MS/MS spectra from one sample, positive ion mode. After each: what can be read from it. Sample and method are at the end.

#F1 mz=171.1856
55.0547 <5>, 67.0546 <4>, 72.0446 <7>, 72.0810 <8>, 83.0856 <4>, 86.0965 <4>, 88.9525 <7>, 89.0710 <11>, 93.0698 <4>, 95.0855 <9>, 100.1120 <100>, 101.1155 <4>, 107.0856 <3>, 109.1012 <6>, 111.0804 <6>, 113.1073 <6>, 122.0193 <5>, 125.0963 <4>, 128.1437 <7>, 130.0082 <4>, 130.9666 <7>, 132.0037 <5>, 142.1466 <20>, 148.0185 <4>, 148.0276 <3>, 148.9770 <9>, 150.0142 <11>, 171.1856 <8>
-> Likely formula C10H22N2 ([M+H]+, ion C10H23N2+). Elutes at 211 s.
Peak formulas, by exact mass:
171.1856 C10H23N2+ precursor
128.1437 C8H18N+ (C2H5N lost)
113.1073 C6H13N2+ (C4H10 lost)
100.1120 C6H14N+ (C4H9N lost)
86.0965 C5H12N+ (C5H11N lost)
72.0810 C4H10N+ (C6H13N lost)
67.0546 C5H7+
55.0547 C4H7+

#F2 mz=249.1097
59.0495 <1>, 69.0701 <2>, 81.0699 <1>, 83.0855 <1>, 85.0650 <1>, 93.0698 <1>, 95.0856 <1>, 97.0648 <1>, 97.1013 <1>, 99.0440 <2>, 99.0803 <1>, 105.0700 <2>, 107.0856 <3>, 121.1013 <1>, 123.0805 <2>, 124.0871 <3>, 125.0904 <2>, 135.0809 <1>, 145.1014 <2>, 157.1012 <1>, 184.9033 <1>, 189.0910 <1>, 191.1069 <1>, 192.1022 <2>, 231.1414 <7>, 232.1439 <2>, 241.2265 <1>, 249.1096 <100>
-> Best ion formula, uncertain: C12H18NaO4+. A better scan would help confirm this. Elutes at 212 s.
Peak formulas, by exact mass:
249.1096 C12H18NaO4+ precursor
191.1069 C12H15O2+ (H3NaO2 lost)
189.0910 C12H13O2+ (H5NaO2 lost)
157.1012 C12H13+ (H5NaO4 lost)
145.1014 C11H13+
135.0809 C9H11O+
123.0805 C8H11O+
121.1013 C9H13+
107.0856 C8H11+
105.0700 C8H9+
99.0803 C6H11O+
99.0440 C5H7O2+
97.1013 C7H13+
97.0648 C6H9O+
95.0856 C7H11+
93.0698 C7H9+
85.0650 C5H9O+
83.0855 C6H11+
81.0699 C6H9+
69.0701 C5H9+
59.0495 C3H7O+

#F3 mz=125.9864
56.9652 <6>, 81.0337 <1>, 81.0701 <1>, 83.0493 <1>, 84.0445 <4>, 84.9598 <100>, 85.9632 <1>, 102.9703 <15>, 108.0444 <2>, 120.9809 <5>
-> Reads as calcium adduct ion (CaC3H4NO2+). Elutes at 213 s.

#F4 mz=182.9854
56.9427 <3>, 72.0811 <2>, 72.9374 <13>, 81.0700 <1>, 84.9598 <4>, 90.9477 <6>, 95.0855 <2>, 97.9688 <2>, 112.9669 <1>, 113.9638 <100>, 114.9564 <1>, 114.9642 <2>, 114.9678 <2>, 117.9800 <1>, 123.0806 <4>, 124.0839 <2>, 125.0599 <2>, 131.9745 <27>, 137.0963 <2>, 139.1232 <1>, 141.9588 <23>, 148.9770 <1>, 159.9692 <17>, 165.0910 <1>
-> Reads as inorganic or metal-containing ion. Elutes at 213 s.

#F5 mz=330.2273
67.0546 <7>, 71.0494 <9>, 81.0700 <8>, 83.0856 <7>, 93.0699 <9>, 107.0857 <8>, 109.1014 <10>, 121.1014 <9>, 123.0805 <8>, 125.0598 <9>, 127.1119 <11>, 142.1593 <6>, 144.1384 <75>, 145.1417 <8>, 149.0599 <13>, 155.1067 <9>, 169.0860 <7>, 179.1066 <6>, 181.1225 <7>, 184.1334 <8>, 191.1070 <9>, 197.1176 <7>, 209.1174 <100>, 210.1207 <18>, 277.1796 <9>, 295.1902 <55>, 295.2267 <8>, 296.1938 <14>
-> The ion is C17H32NO5+. Elutes at 215 s.
Peak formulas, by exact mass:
295.1902 C17H27O4+ (H2O + NH3 lost)
277.1796 C17H25O3+ (2 H2O + NH3 lost)
197.1176 C11H17O3+
184.1334 C10H18NO2+
181.1225 C11H17O2+
179.1066 C11H15O2+
169.0860 C9H13O3+
155.1067 C9H15O2+
149.0599 C9H9O2+
127.1119 C8H15O+
125.0598 C7H9O2+
123.0805 C8H11O+
121.1014 C9H13+
109.1014 C8H13+
107.0857 C8H11+
93.0699 C7H9+
83.0856 C6H11+
81.0700 C6H9+
71.0494 C4H7O+
67.0546 C5H7+

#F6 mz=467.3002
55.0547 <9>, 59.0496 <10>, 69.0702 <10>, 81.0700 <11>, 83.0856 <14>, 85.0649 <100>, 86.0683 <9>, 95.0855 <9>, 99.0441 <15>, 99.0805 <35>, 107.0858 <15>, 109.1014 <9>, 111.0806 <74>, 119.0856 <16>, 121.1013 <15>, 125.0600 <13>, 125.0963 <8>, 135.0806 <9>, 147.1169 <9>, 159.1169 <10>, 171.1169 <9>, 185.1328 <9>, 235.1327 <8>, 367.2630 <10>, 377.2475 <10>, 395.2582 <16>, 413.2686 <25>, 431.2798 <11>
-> Likely formula C26H42O7 ([M+H]+, ion C26H43O7+). Elutes at 216 s.
Peak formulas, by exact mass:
431.2798 C26H39O5+ (2 H2O lost)
413.2686 C26H37O4+ (3 H2O lost)
395.2582 C26H35O3+ (H8O4 lost)
377.2475 C26H33O2+ (H10O5 lost)
367.2630 C25H35O2+
235.1327 C14H19O3+
185.1328 C14H17+
171.1169 C13H15+
159.1169 C12H15+
147.1169 C11H15+
135.0806 C9H11O+
125.0963 C8H13O+
125.0600 C7H9O2+
121.1013 C9H13+
119.0856 C9H11+
111.0806 C7H11O+
109.1014 C8H13+
107.0858 C8H11+
99.0805 C6H11O+
99.0441 C5H7O2+
95.0855 C7H11+
85.0649 C5H9O+
83.0856 C6H11+
81.0700 C6H9+
69.0702 C5H9+
59.0496 C3H7O+
55.0547 C4H7+

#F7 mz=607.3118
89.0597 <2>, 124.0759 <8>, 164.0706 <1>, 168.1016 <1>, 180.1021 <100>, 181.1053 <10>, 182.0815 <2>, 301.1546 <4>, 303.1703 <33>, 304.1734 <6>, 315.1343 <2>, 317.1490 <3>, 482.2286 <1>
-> Best ion formula, uncertain: C33H43N4O7+. Likely class: Tetrapyrroles and derivatives. Elutes at 217 s.
Peak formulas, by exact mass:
303.1703 C17H23N2O3+
180.1021 C10H14NO2+
124.0759 C7H10NO+

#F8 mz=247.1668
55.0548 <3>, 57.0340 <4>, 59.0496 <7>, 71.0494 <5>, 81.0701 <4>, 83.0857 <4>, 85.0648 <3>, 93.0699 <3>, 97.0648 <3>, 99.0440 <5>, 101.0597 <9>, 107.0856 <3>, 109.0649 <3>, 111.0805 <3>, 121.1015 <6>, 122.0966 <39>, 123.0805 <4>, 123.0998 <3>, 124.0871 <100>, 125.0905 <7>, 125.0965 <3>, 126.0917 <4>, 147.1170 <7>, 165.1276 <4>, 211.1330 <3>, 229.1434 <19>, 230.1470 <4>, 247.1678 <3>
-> Best ion formula, uncertain: C16H23O2+. Elutes at 218 s.

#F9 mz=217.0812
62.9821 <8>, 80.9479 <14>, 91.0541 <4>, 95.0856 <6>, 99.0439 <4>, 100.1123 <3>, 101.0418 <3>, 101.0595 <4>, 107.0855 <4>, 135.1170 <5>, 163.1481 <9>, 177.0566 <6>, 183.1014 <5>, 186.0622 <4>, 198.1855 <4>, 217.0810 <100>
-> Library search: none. Formula: undetermined. Small ions: 101.0595 C5H9O2+, 99.0439 C5H7O2+, 91.0541 C7H7+. Often a marker: 91.0541 (benzyl or tropylium); isomers are possible. Elutes at 218 s.

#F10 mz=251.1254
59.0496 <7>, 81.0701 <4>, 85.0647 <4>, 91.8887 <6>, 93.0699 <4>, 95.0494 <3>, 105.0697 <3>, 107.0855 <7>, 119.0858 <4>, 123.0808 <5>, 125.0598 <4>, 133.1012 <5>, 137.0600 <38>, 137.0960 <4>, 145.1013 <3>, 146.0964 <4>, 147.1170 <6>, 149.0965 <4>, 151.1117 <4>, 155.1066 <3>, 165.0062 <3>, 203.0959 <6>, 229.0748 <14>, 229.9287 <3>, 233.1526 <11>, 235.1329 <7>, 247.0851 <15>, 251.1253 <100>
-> Best ion formula, uncertain: C12H20NaO4+. Elutes at 219 s.
Peak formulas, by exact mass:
251.1253 C12H20NaO4+ precursor
155.1066 C9H15O2+ (C3H5NaO2 lost)
151.1117 C10H15O+
149.0965 C10H13O+
147.1170 C11H15+
145.1013 C11H13+
137.0960 C9H13O+
137.0600 C8H9O2+
133.1012 C10H13+
125.0598 C7H9O2+
123.0808 C8H11O+
119.0858 C9H11+
107.0855 C8H11+
105.0697 C8H9+
95.0494 C6H7O+
93.0699 C7H9+
85.0647 C5H9O+
81.0701 C6H9+
59.0496 C3H7O+

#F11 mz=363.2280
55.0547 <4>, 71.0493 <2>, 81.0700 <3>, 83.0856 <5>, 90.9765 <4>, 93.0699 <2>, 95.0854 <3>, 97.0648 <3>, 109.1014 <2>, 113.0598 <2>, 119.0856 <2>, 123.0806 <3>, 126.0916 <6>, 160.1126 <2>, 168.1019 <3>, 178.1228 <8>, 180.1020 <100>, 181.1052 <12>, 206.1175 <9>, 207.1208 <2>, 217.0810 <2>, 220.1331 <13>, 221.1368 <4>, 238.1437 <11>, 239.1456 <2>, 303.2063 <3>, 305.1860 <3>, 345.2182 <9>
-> Likely formula C20H30N2O4 ([M+H]+, ion C20H31N2O4+). A better scan would help confirm this. Elutes at 219 s.
Peak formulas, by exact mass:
345.2182 C20H29N2O3+ (H2O lost)
238.1437 C13H20NO3+
220.1331 C13H18NO2+
206.1175 C12H16NO2+
180.1020 C10H14NO2+
178.1228 C11H16NO+
126.0916 C7H12NO+
83.0856 C6H11+

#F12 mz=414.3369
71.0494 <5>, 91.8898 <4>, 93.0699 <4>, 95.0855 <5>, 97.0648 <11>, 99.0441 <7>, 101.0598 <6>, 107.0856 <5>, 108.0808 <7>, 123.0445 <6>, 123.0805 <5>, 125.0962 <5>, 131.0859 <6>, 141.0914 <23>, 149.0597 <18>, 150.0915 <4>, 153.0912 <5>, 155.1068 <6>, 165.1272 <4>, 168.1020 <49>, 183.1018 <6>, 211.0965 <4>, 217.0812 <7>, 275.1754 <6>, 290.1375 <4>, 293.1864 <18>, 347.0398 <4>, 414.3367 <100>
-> Best ion formula, uncertain: C27H44NO2+. Likely class: Steroids and steroid derivatives. Elutes at 219 s.
Peak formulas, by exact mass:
414.3367 C27H44NO2+ precursor
168.1020 C9H14NO2+
165.1272 C11H17O+
155.1068 C9H15O2+
153.0912 C9H13O2+
150.0915 C9H12NO+
149.0597 C9H9O2+
141.0914 C8H13O2+
131.0859 C10H11+
125.0962 C8H13O+
123.0805 C8H11O+
123.0445 C7H7O2+
108.0808 C7H10N+
107.0856 C8H11+
101.0598 C5H9O2+
99.0441 C5H7O2+
97.0648 C6H9O+
95.0855 C7H11+
93.0699 C7H9+
71.0494 C4H7O+
Ranked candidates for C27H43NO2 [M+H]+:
CC(C)CCCC(C)C1CCC2C3CC(=NO)C4=CC(=O)CCC4(C)C3CCC12C (0.06)
Solasodine, CC1CCC2(NC1)OC1CC3C4CC=C5CC(O)CCC5(C)C4CCC3(C)C1C2C (0.05)
something else (0.89)

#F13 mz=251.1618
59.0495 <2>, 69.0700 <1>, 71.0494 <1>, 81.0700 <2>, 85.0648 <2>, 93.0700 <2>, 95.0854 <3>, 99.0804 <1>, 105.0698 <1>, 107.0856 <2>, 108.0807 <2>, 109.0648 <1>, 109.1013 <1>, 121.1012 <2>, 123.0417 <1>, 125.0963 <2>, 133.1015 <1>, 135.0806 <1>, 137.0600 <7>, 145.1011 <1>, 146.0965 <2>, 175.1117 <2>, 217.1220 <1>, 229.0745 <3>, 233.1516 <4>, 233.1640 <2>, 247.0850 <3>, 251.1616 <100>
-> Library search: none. Formula: undetermined. Mass differences fit H2O to 233.1516. Small ions: 125.0963 C8H13O+, 109.1013 C8H13+, 99.0804 C6H11O+, 95.0854 C7H11+, 85.0648 C5H9O+, 81.0700 C6H9+, 71.0494 C4H7O+, 69.0700 C5H9+, 59.0495 C3H7O+. Elutes at 220 s.

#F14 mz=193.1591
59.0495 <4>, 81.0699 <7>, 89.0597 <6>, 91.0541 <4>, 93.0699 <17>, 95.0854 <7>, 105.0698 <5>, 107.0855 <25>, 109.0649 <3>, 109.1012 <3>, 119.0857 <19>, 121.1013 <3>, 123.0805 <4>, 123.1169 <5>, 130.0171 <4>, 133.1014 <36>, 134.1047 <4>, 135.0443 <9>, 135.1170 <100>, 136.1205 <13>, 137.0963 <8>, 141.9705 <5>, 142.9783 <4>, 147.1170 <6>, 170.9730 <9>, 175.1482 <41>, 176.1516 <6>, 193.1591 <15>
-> Likely formula C13H20O ([M+H]+, ion C13H21O+). Elutes at 220 s.
Peak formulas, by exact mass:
193.1591 C13H21O+ precursor
175.1482 C13H19+ (H2O lost)
147.1170 C11H15+ (C2H6O lost)
137.0963 C9H13O+ (C4H8 lost)
135.1170 C10H15+ (C3H6O lost)
133.1014 C10H13+ (C3H8O lost)
123.1169 C9H15+ (C4H6O lost)
119.0857 C9H11+ (C4H10O lost)
107.0855 C8H11+ (C5H10O lost)
105.0698 C8H9+ (C5H12O lost)
95.0854 C7H11+ (C6H10O lost)
93.0699 C7H9+
91.0541 C7H7+
81.0699 C6H9+
Ranked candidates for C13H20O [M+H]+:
Ionone, CC(=O)C=CC1C(C)=CCCC1(C)C (0.10)
1-(3-methyl-6-prop-1-en-2-ylcyclohex-2-en-1-yl)propan-2-one, C=C(C)C1CCC(C)=CC1CC(C)=O (0.05)
pseudoionone, CC(=O)C=CC=C(C)CCC=C(C)C (0.04)
something else (0.81)

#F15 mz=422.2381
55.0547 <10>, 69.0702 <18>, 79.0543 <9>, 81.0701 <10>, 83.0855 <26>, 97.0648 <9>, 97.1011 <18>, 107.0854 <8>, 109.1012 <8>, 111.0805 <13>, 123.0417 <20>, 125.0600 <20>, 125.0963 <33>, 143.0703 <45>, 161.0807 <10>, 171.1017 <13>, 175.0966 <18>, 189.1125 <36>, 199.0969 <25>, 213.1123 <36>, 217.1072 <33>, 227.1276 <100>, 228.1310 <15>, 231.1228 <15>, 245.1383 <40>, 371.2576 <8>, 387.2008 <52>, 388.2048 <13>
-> Best ion formula, uncertain: C19H36NO9+. Elutes at 220 s.
Peak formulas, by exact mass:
387.2008 C19H31O8+ (H2O + NH3 lost)
245.1383 C12H21O5+
231.1228 C11H19O5+
227.1276 C12H19O4+
217.1072 C10H17O5+
213.1123 C11H17O4+
199.0969 C10H15O4+
189.1125 C9H17O4+
175.0966 C8H15O4+
171.1017 C9H15O3+
161.0807 C7H13O4+
143.0703 C7H11O3+
125.0963 C8H13O+
125.0600 C7H9O2+
111.0805 C7H11O+
109.1012 C8H13+
107.0854 C8H11+
97.1011 C7H13+
97.0648 C6H9O+
83.0855 C6H11+
81.0701 C6H9+
79.0543 C6H7+
69.0702 C5H9+
55.0547 C4H7+

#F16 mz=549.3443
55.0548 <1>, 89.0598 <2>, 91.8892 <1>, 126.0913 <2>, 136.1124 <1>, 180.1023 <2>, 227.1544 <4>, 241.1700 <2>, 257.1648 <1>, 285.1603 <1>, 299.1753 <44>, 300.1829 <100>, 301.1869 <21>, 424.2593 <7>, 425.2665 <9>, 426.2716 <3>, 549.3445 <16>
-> Likely formula C32H44N4O4 ([M+H]+, ion C32H45N4O4+). Likely class: Tetrapyrroles and derivatives. A better scan would help confirm this. Elutes at 221 s.
Peak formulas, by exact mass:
549.3445 C32H45N4O4+ precursor
424.2593 C25H34N3O3+
300.1829 C18H24N2O2+•
299.1753 C18H23N2O2+
227.1544 C15H19N2+

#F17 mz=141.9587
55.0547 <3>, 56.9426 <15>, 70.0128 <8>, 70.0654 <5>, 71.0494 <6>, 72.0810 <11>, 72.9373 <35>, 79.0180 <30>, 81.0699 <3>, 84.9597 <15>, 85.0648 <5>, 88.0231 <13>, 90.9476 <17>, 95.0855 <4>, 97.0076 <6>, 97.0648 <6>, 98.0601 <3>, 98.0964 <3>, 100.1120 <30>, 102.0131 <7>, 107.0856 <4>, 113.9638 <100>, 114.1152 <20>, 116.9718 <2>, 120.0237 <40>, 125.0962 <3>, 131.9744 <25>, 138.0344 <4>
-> Reads as iron adduct ion (FeC3H4NO2+). Elutes at 222 s.

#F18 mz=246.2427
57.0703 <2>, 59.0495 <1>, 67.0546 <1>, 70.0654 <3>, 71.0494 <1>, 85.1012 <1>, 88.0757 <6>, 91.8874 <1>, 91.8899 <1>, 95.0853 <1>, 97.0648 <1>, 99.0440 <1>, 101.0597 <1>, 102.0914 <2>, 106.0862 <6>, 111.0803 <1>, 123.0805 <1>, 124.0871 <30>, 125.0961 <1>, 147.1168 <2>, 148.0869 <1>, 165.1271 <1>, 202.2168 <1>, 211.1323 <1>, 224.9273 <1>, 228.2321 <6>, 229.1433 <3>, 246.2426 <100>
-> The ion is C14H32NO2+. Elutes at 222 s.

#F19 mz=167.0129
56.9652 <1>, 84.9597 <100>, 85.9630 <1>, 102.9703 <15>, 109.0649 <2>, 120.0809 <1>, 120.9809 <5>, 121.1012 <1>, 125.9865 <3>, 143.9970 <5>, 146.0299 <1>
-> Reads as inorganic or metal-containing ion. Elutes at 224 s.
